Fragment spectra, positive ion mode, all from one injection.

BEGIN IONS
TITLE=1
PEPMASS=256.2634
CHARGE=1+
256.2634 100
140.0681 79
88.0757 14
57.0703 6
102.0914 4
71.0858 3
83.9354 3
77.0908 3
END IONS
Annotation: Ion C16H34NO+, likely [M+H]+ of C16H33NO; structure open. Elutes at 447 s.

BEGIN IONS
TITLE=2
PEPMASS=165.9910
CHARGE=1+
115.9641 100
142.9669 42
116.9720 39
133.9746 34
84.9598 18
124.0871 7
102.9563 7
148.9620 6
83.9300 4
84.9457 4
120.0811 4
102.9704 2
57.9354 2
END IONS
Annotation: Reads as inorganic or metal-containing ion. Confidence 0.80. Elutes at 448 s.

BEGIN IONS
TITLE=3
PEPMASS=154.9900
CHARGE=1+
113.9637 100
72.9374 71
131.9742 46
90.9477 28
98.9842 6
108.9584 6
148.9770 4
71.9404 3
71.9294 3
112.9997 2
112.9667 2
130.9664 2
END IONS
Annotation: Reads as inorganic or metal-containing ion. Confidence 0.80. Elutes at 448 s.

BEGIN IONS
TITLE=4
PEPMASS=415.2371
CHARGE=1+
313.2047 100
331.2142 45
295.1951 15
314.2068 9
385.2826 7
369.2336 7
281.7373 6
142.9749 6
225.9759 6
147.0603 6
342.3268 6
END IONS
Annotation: Ranked ion formulas (unconfirmed): C19H35N4O4S+, score 0.19. Elutes at 450 s.

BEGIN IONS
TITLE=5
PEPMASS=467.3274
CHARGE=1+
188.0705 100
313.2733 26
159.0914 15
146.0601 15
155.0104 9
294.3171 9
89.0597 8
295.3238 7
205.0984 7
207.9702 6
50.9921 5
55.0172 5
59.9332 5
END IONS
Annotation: Tentatively the lipid FA 18:2 amide of tryptophan (C29H42N2O3, [M+H]+). Confidence 0.65. Elutes at 451 s.
Peak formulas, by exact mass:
313.2733 C19H37O3+
188.0705 C11H10NO2+
159.0914 C10H11N2+
146.0601 C9H8NO+
55.0172 C3H3O+

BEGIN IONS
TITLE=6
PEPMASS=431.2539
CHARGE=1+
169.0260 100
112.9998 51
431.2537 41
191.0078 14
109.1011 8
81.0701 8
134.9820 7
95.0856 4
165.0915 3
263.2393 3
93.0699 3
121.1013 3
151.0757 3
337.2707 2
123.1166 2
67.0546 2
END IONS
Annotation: Tentative composition C20H41NaO6P+. Confidence 0.78. Elutes at 453 s.
Peak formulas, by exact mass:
431.2537 C20H41NaO6P+ precursor
191.0078 C4H9NaO5P+
134.9820 CH5NaO4P+
109.1011 C8H13+
95.0856 C7H11+
81.0701 C6H9+
Structure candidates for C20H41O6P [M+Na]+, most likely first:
CCCCCCCCCCCCCCCC1OCC(COP(=O)(O)OC)O1 (in silico), p=17%
something else, p=83%

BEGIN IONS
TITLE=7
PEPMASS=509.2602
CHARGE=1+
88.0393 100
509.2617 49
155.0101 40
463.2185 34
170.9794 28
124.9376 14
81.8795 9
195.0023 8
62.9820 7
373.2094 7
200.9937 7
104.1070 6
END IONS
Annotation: Neutral losses: C2H6O to 463.2185. By mass alone: 104.1070 C5H14NO+, 88.0393 C3H6NO2+. Elutes at 453 s.

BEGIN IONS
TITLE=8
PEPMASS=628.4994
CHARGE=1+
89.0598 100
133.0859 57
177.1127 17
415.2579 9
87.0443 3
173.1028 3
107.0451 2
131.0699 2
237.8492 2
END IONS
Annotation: Tentatively CCCCCCCCCCCCCCOCCOCCOCCOCCOCCOCCOCCOCCOCCO or a related isomer (C32H66O10, [M+NH4]+). Likely class: Organooxygen compounds. Confidence 0.66. Elutes at 454 s.
Peak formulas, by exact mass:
177.1127 C8H17O4+
133.0859 C6H13O3+
89.0598 C4H9O2+
Structure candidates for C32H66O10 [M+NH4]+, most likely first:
CCCCCCCCCCCCCCOCCOCCOCCOCCOCCOCCOCCOCCOCCO, p=66%
something else, p=34%

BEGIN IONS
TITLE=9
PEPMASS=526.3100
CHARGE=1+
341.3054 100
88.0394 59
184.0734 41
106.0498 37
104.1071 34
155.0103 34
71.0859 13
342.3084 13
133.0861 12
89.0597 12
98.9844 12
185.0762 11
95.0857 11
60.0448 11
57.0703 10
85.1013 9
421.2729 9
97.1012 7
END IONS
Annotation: By mass alone: 133.0861 C6H13O3+, 106.0498 C3H8NO3+, 104.1071 C5H14NO+, 97.1012 C7H13+, 95.0857 C7H11+, 89.0597 C4H9O2+, 88.0394 C3H6NO2+, 85.1013 C6H13+, 71.0859 C5H11+, 60.0448 C2H6NO+, 57.0703 C4H9+. Often a marker: 104.1071 (choline); isomers are possible. Elutes at 454 s.

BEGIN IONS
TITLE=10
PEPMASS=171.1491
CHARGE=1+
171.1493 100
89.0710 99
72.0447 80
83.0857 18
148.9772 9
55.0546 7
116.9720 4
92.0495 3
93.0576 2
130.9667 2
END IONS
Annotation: Ion C9H19N2O+, likely [M+H]+ of C9H18N2O; structure open. Confidence 0.90. Elutes at 455 s.
Peak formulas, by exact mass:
171.1493 C9H19N2O+ precursor
89.0710 C3H9N2O+ (C6H10 lost)
83.0857 C6H11+ (C3H8N2O lost)
72.0447 C3H6NO+ (C6H13N lost)
55.0546 C4H7+
Structure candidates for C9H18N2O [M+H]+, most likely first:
3-Cyclohexyl-1,1-dimethylurea, CN(C)C(=O)NC1CCCCC1, p=28%
something else, p=72%

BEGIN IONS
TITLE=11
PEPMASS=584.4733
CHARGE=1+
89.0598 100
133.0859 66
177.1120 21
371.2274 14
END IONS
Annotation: Tentatively CCCCCCCCCCCCCCOCCOCCOCCOCCOCCOCCOCCOCCO or a related isomer (C30H62O9, [M+NH4]+). Likely class: Organooxygen compounds. Confidence 0.60. Elutes at 455 s.
Peak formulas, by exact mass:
371.2274 C16H35O9+
177.1120 C8H17O4+
133.0859 C6H13O3+
89.0598 C4H9O2+
Structure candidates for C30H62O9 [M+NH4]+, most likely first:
CCCCCCCCCCCCCCOCCOCCOCCOCCOCCOCCOCCOCCO, p=60%
something else, p=40%

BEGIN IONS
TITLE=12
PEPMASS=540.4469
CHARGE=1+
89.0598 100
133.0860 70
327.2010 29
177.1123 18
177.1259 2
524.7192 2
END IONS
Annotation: Tentatively CCCCCCCCCCCCCCOCCOCCOCCOCCOCCOCCOCCO or a related isomer (C28H58O8, [M+NH4]+). Confidence 0.61. Elutes at 455 s.
Peak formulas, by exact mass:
327.2010 C14H31O8+
Structure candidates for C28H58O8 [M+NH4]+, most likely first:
CCCCCCCCCCCCCCOCCOCCOCCOCCOCCOCCOCCO, p=61%
something else, p=39%

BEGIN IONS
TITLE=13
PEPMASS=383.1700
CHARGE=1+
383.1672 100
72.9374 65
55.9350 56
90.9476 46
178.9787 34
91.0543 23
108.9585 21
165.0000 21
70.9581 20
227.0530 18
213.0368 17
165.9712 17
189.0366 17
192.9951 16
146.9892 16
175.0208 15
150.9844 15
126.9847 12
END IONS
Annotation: Probably not a sample metabolite as such: iron adduct ion, FeC13H33N3O6+. Confidence 0.82. Elutes at 456 s.

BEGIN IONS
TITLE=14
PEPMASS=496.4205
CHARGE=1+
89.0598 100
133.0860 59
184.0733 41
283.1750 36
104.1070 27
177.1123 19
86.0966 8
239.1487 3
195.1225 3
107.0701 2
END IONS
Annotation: By mass alone: 133.0860 C6H13O3+, 104.1070 C5H14NO+, 89.0598 C4H9O2+, 86.0966 C5H12N+. Often a marker: 133.0860 (polyethylene glycol unit), 104.1070 (choline), 89.0598 (polyethylene glycol unit); isomers are possible. Elutes at 457 s.

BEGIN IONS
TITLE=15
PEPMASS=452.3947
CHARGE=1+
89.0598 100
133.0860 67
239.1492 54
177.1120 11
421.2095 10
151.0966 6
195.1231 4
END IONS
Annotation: Likely CCCCCCCCCCCCCCOCCOCCOCCOCCOCCO or a close isomer (C24H50O6, [M+NH4]+). Likely class: Organooxygen compounds. Confidence 0.74. Elutes at 458 s.
Peak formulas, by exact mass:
239.1492 C10H23O6+
151.0966 C6H15O4+
Structure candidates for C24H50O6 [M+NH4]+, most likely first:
CCCCCCCCCCCCCCOCCOCCOCCOCCOCCO, p=74%
something else, p=26%

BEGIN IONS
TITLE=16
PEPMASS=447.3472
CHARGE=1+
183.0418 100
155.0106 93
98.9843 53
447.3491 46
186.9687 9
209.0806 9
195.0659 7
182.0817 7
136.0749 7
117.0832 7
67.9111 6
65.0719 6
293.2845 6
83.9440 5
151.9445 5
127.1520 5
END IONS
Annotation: Tentative composition C28H47O4+. This scan alone may not settle the call. Some main peaks are unassigned, so the spectrum may be mixed. Elutes at 458 s.

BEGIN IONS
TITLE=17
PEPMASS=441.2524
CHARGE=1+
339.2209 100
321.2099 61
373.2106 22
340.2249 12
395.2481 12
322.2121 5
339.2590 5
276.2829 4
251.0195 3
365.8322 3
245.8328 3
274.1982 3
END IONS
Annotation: Ranked ion formulas (unconfirmed): C20H43O6P2+, score 0.38. Neutral losses: CH2O2 to 395.2481. Elutes at 459 s.

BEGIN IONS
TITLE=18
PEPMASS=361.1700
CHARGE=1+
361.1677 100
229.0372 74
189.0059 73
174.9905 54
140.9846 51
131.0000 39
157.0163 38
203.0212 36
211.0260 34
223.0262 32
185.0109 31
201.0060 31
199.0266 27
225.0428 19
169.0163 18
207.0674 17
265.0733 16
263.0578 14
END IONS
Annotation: Probably not a sample metabolite as such: nickel adduct ion, NiC17H35O2S+. Confidence 0.69. Elutes at 460 s.

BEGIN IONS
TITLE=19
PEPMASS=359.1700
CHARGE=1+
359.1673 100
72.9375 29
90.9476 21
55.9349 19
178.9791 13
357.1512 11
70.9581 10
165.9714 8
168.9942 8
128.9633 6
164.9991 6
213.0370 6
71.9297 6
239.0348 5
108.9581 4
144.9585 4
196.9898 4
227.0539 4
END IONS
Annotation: Probably not a sample metabolite as such: iron adduct ion, FeC17H35O2S+. Confidence 0.81. Elutes at 460 s.

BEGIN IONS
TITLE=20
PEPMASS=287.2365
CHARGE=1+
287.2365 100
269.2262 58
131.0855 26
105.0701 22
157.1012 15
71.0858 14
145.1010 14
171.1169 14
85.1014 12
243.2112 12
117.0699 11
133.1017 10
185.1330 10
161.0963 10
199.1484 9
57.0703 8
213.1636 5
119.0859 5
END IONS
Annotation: Ion C20H31O+, likely [M+H-H2O]+ of C20H32O2; structure open. Confidence 0.86. Elutes at 461 s.
Peak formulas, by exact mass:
287.2365 C20H31O+ precursor
269.2262 C20H29+ (H2O lost)
243.2112 C18H27+ (C2H4O lost)
213.1636 C16H21+ (C4H10O lost)
199.1484 C15H19+ (C5H12O lost)
185.1330 C14H17+
171.1169 C13H15+
161.0963 C11H13O+
157.1012 C12H13+
145.1010 C11H13+
133.1017 C10H13+
131.0855 C10H11+
119.0859 C9H11+
117.0699 C9H9+
105.0701 C8H9+
85.1014 C6H13+
71.0858 C5H11+
57.0703 C4H9+

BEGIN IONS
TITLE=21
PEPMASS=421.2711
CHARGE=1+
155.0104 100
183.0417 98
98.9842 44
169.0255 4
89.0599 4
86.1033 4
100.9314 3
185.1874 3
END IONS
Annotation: Tentative composition C21H42O6P+. Confidence 0.58. Elutes at 462 s.
Peak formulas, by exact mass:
183.0417 C5H12O5P+
155.0104 C3H8O5P+
98.9842 H4O4P+

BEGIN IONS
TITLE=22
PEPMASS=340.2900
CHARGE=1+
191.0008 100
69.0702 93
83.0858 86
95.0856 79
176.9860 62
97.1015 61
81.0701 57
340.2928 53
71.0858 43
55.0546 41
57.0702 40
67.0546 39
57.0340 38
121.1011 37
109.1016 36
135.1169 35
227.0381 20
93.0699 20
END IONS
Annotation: By mass alone: 135.1169 C10H15+, 121.1011 C9H13+, 109.1016 C8H13+, 97.1015 C7H13+, 95.0856 C7H11+, 93.0699 C7H9+, 83.0858 C6H11+, 81.0701 C6H9+, 71.0858 C5H11+, 69.0702 C5H9+, 67.0546 C5H7+, 57.0702 C4H9+, 57.0340 C3H5O+, 55.0546 C4H7+. Elutes at 464 s.

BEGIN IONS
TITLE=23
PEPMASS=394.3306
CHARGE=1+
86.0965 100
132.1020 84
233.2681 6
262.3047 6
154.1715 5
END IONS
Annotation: Tentatively the lipid FA 18:2 amide of norleucine (C24H43NO3, [M+H]+). Confidence 0.51. Elutes at 465 s.
Peak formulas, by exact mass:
132.1020 C6H14NO2+
86.0965 C5H12N+

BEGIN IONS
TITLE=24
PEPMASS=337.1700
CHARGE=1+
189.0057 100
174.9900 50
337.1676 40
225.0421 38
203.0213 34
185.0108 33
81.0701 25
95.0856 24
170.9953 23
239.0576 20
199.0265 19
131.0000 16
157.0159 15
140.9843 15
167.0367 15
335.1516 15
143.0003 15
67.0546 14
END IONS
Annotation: Probably not a sample metabolite as such: nickel adduct ion, NiC15H35O2S+. Confidence 0.66. Elutes at 465 s.

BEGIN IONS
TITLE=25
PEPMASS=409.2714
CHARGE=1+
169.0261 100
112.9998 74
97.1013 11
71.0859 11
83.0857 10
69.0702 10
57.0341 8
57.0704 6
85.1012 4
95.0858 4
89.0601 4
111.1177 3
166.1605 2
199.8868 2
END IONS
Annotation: Ion C20H42O6P+, likely [M+H]+ of C20H41O6P; structure open. Confidence 0.90. Elutes at 467 s.
Peak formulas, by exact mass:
169.0261 C4H10O5P+
112.9998 CH6O4P+
97.1013 C7H13+
95.0858 C7H11+
89.0601 C4H9O2+
85.1012 C6H13+
83.0857 C6H11+
71.0859 C5H11+
69.0702 C5H9+
57.0704 C4H9+
57.0341 C3H5O+
Structure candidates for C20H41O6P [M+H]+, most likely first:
CCCCCCCCCCCCCCCC1OCC(COP(=O)(O)OC)O1 (in silico), p=19%
something else, p=81%

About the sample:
Source: Mus musculus
Instrument: Q Exactive
Extract: methanol-water (1:1)
Method: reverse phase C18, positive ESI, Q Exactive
Project: ABX 3D Mouse Plates 1-16
Repository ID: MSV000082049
